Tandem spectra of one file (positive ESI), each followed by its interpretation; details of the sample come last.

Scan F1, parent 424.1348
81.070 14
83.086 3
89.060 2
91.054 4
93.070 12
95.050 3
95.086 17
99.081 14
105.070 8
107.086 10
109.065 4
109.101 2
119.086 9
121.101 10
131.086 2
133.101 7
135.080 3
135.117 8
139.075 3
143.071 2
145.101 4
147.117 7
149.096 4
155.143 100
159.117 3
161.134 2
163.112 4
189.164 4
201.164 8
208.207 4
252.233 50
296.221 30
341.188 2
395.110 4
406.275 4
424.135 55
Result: By mass alone: 155.143 C10H19O+, 147.117 C11H15+, 135.117 C10H15+, 133.101 C10H13+, 121.101 C9H13+, 119.086 C9H11+, 107.086 C8H11+, 105.070 C8H9+, 99.081 C6H11O+, 95.086 C7H11+, 93.070 C7H9+, 81.070 C6H9+. Eluted at 8.8 min.

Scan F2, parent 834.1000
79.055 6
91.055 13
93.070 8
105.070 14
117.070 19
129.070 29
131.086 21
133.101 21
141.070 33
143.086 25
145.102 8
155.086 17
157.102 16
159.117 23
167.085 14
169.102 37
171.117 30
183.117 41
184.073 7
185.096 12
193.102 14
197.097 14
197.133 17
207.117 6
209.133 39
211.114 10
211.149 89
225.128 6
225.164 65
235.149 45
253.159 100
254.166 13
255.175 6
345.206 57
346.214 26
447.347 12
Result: By mass alone: 171.117 C13H15+, 169.102 C13H13+, 159.117 C12H15+, 157.102 C12H13+, 155.086 C12H11+, 145.102 C11H13+, 143.086 C11H11+, 141.070 C11H9+, 133.101 C10H13+, 131.086 C10H11+, 129.070 C10H9+, 117.070 C9H9+, 105.070 C8H9+, 93.070 C7H9+, 91.055 C7H7+, 79.055 C6H7+. Eluted at 9.5 min.

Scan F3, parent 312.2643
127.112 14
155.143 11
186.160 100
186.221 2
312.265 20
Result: By mass alone: 155.143 C10H19O+, 127.112 C8H15O+. Eluted at 9.7 min.

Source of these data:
Organism listed for the study: Pseudonitzschia
MS platform: Q-Exactive
Setting: coastal seawater site
Extract: unfiltered
Material: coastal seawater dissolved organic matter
Data set: Pseudonitzschia Metabolomes
